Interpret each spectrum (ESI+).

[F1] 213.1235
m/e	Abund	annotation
70.0655	100	C4H8N+
71.0688	2
110.0714	4
116.0707	26	C5H10NO2+ loss of C5H7NO
213.1236	32	C10H17N2O3+ precursor
Interpretation: [M+H]+ of C10H16N2O3; probably Pro-Pro, O=C(O)C1CCCN1C(=O)C1CCCN1 or a near isomer. Estimated probability 0.74. RT = 17 s.
Structure candidates for C10H16N2O3 [M+H]+, most likely first: Pro-Pro, O=C(O)C1CCCN1C(=O)C1CCCN1 0.74; something else 0.26

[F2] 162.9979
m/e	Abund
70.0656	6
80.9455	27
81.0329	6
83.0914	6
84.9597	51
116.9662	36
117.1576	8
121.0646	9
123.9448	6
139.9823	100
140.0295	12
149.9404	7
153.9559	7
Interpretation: Reads as inorganic or metal-containing ion. Estimated probability 0.80. RT = 9 s

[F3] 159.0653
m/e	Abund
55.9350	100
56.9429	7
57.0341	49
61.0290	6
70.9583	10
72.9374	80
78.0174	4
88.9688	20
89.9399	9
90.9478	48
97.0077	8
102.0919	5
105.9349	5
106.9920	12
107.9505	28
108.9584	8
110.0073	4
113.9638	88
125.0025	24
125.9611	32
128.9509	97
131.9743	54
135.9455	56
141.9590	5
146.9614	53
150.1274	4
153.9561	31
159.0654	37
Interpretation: Ion formula probably C7H11O4+. A better scan would help confirm this. Some main peaks are unassigned, so the spectrum may be mixed. RT = 3 s

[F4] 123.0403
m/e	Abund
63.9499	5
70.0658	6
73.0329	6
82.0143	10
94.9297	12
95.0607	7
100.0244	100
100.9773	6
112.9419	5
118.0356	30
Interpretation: Reads as magnesium adduct ion (MgC4H7N2O+). Estimated probability 0.89. RT = 14 s

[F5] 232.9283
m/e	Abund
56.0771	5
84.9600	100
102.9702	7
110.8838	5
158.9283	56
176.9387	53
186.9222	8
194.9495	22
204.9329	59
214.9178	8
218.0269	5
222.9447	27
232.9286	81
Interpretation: Reads as inorganic or metal-containing ion. Estimated probability 0.80. RT = 4 s

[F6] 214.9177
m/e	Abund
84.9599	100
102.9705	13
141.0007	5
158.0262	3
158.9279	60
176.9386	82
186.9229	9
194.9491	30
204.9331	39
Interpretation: Reads as inorganic or metal-containing ion. Estimated probability 0.80. RT = 3 s

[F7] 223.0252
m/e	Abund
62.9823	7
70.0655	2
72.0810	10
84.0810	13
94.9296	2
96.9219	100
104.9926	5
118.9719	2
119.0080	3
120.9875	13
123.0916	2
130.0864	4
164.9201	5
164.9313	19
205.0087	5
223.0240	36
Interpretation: No confident formula. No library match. RT = 16 s

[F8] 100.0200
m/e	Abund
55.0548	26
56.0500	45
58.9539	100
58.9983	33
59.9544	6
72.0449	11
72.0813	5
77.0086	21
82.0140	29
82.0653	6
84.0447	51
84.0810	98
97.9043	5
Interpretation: No confident formula. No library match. RT = 14 s

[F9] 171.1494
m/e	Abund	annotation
55.0548	4	C4H7+
57.0855	3
72.0448	69	C3H6NO+ loss of C6H13N
83.0859	17	C6H11+ loss of C3H8N2O
89.0711	89	C3H9N2O+ loss of C6H10
89.9399	13
107.9506	15
120.0234	4
125.9611	16
129.9781	4
130.9664	42
148.0184	4
148.9773	89
171.1494	100	C9H19N2O+ precursor
Interpretation: Tentatively 3-Cyclohexyl-1,1-dimethylurea, CN(C)C(=O)NC1CCCCC1 (C9H18N2O, [M+H]+). Estimated probability 0.60. RT = 5 s.
Structure candidates for C9H18N2O [M+H]+, most likely first: 3-Cyclohexyl-1,1-dimethylurea, CN(C)C(=O)NC1CCCCC1 0.60; something else 0.40

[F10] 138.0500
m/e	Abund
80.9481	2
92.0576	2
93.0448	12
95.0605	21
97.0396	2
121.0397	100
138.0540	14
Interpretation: No confident formula. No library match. RT = 16 s

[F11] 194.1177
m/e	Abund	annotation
58.0657	18	C3H8N+
107.0492	3	C7H7O+ loss of C4H9NO
135.0441	63	C8H7O2+ loss of C3H9N
136.0473	2
194.1177	100	C11H16NO2+ precursor
Interpretation: Tentatively (4-carboxyphenyl)methyl-trimethylazanium, C[N+](C)(C)Cc1ccc(C(=O)O)cc1 (C11H16NO2, [M]+). Estimated probability 0.58. RT = 3 s.
Structure candidates for C11H16NO2 [M]+, most likely first: (4-carboxyphenyl)methyl-trimethylazanium, C[N+](C)(C)Cc1ccc(C(=O)O)cc1 0.58; (3-carboxyphenyl)methyl-trimethylazanium, C[N+](C)(C)Cc1cccc(C(=O)O)c1 0.06; something else 0.36

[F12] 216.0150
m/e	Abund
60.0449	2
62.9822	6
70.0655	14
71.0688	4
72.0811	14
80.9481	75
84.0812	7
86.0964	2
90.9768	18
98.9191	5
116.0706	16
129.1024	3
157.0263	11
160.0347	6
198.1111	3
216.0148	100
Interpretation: Ion formula probably C6H8KN3NaO2+. Another ion of the same compound would help confirm this. RT = 15 s

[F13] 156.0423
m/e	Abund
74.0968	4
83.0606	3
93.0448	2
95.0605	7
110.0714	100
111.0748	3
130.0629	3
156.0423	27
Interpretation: Reads as inorganic or metal-containing ion. A better scan would help confirm this. Estimated probability 0.78. RT = 15 s

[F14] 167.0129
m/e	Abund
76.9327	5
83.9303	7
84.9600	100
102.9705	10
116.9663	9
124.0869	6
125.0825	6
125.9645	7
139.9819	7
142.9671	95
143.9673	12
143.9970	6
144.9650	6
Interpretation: Reads as inorganic or metal-containing ion. Estimated probability 0.80. RT = 6 s

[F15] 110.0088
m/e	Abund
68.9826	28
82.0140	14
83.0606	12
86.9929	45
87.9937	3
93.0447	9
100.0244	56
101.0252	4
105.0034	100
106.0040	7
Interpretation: Reads as magnesium adduct ion (MgC3H4NO2+). Estimated probability 0.96. RT = 13 s

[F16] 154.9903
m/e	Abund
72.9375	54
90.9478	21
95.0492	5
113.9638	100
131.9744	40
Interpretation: Reads as inorganic or metal-containing ion. Estimated probability 0.80. RT = 4 s

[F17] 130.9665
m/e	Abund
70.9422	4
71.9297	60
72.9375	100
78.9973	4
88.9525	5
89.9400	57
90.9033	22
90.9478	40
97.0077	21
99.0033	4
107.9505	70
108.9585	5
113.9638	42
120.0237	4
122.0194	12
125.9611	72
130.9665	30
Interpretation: Reads as iron adduct ion (FeC2H5NO2+). Estimated probability 0.97. RT = 3 s

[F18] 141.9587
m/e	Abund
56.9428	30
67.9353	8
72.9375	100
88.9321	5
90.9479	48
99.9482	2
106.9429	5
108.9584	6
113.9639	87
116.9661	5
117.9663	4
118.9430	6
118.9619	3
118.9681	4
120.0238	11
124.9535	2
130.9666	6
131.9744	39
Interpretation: Reads as inorganic or metal-containing ion. Estimated probability 0.80. RT = 2 s

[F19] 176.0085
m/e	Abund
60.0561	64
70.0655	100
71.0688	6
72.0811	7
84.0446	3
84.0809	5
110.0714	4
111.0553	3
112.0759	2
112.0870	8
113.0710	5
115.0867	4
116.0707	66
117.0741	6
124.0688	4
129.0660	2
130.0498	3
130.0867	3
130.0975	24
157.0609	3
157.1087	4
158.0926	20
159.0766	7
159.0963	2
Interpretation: No confident formula. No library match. RT = 17 s

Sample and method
Organism or sample type: Homo sapiens
Mass spectrometer: Q Exactive
Preparation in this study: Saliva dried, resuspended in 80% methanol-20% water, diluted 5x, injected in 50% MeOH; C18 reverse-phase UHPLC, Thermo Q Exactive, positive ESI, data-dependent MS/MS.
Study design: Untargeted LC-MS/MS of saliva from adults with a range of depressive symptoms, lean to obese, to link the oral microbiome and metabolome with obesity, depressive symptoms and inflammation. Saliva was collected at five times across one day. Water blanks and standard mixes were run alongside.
Extract: 80% methanol
Time: waking
Material: saliva
Project: SEED - Saliva Dataset
Repository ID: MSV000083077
